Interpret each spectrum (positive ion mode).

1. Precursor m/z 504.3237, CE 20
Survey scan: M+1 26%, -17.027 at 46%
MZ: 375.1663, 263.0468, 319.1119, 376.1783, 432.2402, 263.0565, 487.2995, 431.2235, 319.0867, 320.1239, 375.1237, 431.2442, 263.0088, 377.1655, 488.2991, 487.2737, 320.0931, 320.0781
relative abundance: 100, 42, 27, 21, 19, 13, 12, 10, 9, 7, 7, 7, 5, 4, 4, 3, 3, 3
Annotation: Ion formula probably C29H47NO4P+. This scan alone may not settle the call. RT = 108 s

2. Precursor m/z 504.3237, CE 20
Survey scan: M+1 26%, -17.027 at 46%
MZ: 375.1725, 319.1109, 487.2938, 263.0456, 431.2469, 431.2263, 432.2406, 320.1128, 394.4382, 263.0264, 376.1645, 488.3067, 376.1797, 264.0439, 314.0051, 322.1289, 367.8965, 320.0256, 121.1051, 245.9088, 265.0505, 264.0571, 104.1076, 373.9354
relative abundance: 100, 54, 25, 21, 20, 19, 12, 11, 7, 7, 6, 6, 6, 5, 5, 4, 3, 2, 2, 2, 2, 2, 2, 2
label: C21H28O4P+, C17H20O4P+, C29H44O4P+ (NH3 lost), C13H12O4P+, -, -, -, -, -, -, C20H27NO4P+, -, -, -, -, -, -, -, -, -, -, -, -, -
Annotation: [M+NH4]+ of C29H43O4P; best candidate, uncertain: CC(C)(C)c1cc2c(c(C(C)(C)C)c1)OP(=O)(O)Oc1c(cc(C(C)(C)C)cc1C(C)(C)C)C2. Confidence 0.59. RT = 108 s.
Candidates for C29H43O4P [M+NH4]+, with the chance of each: CC(C)(C)c1cc2c(c(C(C)(C)C)c1)OP(=O)(O)Oc1c(cc(C(C)(C)C)cc1C(C)(C)C)C2 0.59; none of these 0.41

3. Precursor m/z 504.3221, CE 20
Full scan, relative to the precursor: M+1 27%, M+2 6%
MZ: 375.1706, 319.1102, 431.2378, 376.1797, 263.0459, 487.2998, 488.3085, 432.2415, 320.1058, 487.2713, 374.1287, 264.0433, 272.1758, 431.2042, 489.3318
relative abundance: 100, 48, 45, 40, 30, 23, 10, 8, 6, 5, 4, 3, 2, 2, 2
label: C21H28O4P+, C17H20O4P+, C25H36O4P+ (C4H11N lost), -, C13H12O4P+, C29H44O4P+ (NH3 lost), -, -, C16H19NO4P+, -, -, -, -, -, -
Annotation: [M+NH4]+ of C29H43O4P; best candidate, uncertain: CC(C)(C)c1cc2c(c(C(C)(C)C)c1)OP(=O)(O)Oc1c(cc(C(C)(C)C)cc1C(C)(C)C)C2. Confidence 0.60. RT = 109 s.
Candidates for C29H43O4P [M+NH4]+, with the chance of each: CC(C)(C)c1cc2c(c(C(C)(C)C)c1)OP(=O)(O)Oc1c(cc(C(C)(C)C)cc1C(C)(C)C)C2 0.60; none of these 0.40

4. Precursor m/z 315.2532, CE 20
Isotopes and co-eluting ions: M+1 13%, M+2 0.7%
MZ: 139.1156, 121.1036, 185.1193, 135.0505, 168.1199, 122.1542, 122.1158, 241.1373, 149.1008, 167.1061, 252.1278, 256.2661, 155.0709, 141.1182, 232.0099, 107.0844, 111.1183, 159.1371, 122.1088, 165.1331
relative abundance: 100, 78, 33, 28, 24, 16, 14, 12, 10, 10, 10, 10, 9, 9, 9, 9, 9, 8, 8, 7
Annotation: Ion formula C18H35O4+; adduct and structure open. Much of the strong signal is not assigned to this ion. RT = 136 s

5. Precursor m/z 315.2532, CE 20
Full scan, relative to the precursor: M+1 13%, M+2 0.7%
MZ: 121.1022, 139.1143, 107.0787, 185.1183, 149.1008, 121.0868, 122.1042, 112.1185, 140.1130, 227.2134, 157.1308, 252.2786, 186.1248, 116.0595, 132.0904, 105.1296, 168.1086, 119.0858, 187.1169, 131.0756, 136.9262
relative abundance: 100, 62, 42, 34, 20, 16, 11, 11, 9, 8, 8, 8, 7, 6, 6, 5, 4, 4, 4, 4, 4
label: C9H13+, -, -, C10H17O3+, -, C5H13O3+, -, -, -, -, -, -, -, -, -, -, -, C9H11+, -, -, -
Annotation: [M+H]+ of C18H34O4; a weak lead is Dibutyl sebacate, CCCCOC(=O)CCCCCCCCC(=O)OCCCC or something close to it. This scan alone may not settle the call. Confidence 0.52. RT = 136 s.
Candidates for C18H34O4 [M+H]+, with the chance of each: Dibutyl sebacate, CCCCOC(=O)CCCCCCCCC(=O)OCCCC 0.30; none of these 0.70

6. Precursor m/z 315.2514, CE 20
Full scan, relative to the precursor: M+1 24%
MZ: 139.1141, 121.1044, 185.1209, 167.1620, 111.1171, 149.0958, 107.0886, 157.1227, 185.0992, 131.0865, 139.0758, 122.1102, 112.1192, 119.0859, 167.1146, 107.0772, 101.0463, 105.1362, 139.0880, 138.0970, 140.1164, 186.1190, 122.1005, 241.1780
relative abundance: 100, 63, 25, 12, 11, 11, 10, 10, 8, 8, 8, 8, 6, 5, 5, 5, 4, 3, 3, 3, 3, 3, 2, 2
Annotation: Ion formula C18H35O4+; adduct and structure open. Much of the strong signal is not assigned to this ion. RT = 137 s

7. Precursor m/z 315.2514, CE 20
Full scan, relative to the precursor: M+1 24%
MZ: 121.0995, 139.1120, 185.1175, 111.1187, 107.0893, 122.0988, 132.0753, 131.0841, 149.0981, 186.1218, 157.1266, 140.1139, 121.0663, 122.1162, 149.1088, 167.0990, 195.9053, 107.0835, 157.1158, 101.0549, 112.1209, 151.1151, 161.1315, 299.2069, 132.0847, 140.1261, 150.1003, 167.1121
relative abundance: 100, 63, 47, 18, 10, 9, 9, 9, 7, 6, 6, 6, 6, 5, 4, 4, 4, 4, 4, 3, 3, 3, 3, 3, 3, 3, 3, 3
label: C9H13+, C9H15O+, C10H17O3+, -, -, -, -, C10H11+, -, -, -, -, C8H9O+, -, -, -, -, -, -, -, -, -, -, -, -, -, -, -
Annotation: [M+H]+ of C18H34O4; a weak lead is Dibutyl sebacate, CCCCOC(=O)CCCCCCCCC(=O)OCCCC or something close to it. This scan alone may not settle the call. Confidence 0.67. RT = 137 s.
Candidates for C18H34O4 [M+H]+, with the chance of each: Dibutyl sebacate, CCCCOC(=O)CCCCCCCCC(=O)OCCCC 0.20; bis(2-methylpropyl) decanedioate, CC(C)COC(=O)CCCCCCCCC(=O)OCC(C)C 0.07; 10-octoxy-10-oxodecanoic acid, CCCCCCCCOC(=O)CCCCCCCCC(=O)O 0.04; none of these 0.69

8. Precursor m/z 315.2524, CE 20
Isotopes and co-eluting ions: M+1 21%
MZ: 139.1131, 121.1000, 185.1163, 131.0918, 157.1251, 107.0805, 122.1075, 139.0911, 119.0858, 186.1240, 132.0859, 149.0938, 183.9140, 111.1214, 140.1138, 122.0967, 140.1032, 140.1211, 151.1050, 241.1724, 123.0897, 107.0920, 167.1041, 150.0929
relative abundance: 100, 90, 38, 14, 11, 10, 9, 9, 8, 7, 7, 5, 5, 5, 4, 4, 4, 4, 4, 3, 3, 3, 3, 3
label: C9H15O+, C9H13+, C10H17O3+, -, -, -, -, -, C9H11+, -, -, -, -, -, -, -, -, -, -, -, -, -, -, -
Annotation: [M+H]+ of C18H34O4; a weak lead is Dibutyl sebacate, CCCCOC(=O)CCCCCCCCC(=O)OCCCC or something close to it. Confidence 0.57. RT = 138 s.
Candidates for C18H34O4 [M+H]+, with the chance of each: Dibutyl sebacate, CCCCOC(=O)CCCCCCCCC(=O)OCCCC 0.37; bis(2-methylpropyl) decanedioate, CC(C)COC(=O)CCCCCCCCC(=O)OCC(C)C 0.09; 10-octoxy-10-oxodecanoic acid, CCCCCCCCOC(=O)CCCCCCCCC(=O)O 0.06; none of these 0.48

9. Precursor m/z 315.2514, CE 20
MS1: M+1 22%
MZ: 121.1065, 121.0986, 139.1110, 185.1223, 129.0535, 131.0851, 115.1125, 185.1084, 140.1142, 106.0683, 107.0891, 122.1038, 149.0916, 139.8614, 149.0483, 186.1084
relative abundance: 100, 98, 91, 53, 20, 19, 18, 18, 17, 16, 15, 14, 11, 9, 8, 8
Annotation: Ion formula C18H35O4+; adduct and structure open. Much of the strong signal is not assigned to this ion. RT = 138 s

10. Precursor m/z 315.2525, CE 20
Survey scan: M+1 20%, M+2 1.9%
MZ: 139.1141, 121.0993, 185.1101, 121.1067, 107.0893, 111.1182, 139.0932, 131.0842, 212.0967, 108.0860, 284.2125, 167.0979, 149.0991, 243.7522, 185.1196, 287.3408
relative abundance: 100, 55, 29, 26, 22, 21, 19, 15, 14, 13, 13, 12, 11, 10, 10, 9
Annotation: Ion formula C18H35O4+; adduct and structure open. This scan alone may not settle the call. Much of the strong signal is not assigned to this ion. RT = 139 s

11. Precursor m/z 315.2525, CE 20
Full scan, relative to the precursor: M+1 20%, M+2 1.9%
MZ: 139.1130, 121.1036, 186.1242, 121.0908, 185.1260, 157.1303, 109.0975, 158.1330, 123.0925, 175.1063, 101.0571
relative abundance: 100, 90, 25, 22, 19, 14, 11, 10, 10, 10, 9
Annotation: Likely formula C18H34O4 ([M+H]+, ion C18H35O4+). Much of the strong signal is not assigned to this ion. RT = 140 s

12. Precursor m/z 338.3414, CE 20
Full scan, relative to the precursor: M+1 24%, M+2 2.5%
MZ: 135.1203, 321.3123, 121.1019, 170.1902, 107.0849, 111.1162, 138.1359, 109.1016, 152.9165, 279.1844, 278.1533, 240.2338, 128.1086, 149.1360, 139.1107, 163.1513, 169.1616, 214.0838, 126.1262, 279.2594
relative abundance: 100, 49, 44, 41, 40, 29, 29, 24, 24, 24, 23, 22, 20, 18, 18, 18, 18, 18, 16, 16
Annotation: Fragments with one fitting formula: 170.1902 C11H24N+, 128.1086 C7H14NO+, 126.1262 C8H16N+, 121.1019 C9H13+, 111.1162 C8H15+, 109.1016 C8H13+. No confident formula. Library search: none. RT = 199 s

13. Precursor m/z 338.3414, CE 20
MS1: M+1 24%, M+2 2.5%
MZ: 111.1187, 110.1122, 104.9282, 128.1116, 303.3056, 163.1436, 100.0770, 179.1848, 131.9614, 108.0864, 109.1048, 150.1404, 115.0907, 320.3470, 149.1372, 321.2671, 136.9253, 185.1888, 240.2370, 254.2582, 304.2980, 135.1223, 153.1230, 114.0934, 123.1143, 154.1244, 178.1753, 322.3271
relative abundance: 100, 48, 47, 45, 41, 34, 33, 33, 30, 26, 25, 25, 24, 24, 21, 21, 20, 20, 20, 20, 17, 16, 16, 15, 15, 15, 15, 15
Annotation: Ion formula probably C22H44NO+. This scan alone may not settle the call. Much of the strong signal is not assigned to this ion. RT = 200 s

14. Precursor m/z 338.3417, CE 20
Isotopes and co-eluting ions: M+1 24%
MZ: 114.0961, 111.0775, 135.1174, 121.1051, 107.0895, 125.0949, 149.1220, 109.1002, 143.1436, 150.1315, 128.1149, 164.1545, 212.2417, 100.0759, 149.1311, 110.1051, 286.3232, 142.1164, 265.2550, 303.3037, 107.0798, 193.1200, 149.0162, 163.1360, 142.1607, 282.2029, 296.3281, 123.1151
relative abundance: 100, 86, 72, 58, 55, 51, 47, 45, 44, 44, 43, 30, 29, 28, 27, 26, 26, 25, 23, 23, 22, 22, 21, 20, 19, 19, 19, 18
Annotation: Ion formula probably C22H44NO+. Much of the strong signal is not assigned to this ion. RT = 200 s

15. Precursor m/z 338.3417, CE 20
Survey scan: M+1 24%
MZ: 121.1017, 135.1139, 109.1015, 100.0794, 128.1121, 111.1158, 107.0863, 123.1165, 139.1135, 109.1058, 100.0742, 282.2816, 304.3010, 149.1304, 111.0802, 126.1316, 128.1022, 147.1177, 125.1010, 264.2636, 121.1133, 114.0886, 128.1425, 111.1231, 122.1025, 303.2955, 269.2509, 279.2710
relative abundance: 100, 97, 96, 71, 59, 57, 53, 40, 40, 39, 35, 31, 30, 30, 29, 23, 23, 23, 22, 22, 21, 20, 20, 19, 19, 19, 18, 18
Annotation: Ion formula C22H44NO+; adduct and structure open. Much of the strong signal is not assigned to this ion. RT = 200 s

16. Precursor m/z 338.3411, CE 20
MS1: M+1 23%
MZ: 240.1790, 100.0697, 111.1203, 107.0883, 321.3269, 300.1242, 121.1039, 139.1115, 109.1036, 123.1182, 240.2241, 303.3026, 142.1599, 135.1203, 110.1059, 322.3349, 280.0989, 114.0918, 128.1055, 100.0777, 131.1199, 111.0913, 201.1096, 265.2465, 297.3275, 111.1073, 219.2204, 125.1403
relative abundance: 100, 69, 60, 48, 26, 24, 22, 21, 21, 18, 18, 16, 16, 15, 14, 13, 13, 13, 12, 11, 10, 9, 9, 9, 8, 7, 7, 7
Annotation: Ion formula probably C22H44NO+. This scan alone may not settle the call. Much of the strong signal is not assigned to this ion. RT = 201 s

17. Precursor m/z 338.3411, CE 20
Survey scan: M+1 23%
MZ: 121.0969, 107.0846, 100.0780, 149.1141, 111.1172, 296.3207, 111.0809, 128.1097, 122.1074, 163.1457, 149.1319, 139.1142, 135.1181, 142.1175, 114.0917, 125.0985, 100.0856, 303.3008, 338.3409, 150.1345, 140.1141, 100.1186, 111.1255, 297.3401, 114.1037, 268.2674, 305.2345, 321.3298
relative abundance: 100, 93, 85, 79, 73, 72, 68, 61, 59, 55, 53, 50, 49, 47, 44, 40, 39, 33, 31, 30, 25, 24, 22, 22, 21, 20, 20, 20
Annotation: Ion formula probably C22H44NO+. Much of the strong signal is not assigned to this ion. RT = 201 s

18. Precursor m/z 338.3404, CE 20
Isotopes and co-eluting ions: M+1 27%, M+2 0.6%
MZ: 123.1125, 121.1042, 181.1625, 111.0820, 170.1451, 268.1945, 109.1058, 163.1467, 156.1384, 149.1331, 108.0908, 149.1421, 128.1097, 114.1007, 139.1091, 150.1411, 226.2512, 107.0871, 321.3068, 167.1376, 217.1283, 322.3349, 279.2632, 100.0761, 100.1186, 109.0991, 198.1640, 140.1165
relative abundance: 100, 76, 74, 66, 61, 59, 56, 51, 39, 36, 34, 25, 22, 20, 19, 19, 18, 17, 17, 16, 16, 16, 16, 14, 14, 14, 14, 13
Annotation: Ion formula probably C22H44NO+. This scan alone may not settle the call. Much of the strong signal is not assigned to this ion. RT = 201 s

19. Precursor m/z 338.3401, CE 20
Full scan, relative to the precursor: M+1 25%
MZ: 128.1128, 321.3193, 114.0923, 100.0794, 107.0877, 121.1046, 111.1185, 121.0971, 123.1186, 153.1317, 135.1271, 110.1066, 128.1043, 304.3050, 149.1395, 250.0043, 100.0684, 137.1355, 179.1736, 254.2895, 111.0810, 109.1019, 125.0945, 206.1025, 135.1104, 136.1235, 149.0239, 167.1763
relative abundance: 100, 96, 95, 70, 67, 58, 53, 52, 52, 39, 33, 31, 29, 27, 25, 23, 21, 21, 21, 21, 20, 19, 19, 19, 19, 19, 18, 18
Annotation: Ion formula probably C22H44NO+. Much of the strong signal is not assigned to this ion. RT = 202 s

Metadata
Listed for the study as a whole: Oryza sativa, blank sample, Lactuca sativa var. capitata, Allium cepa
MS platform: Waters Xevo G2 Q-Tof
Sample metadata: tissue: bulb; organism: Allium chinense
Data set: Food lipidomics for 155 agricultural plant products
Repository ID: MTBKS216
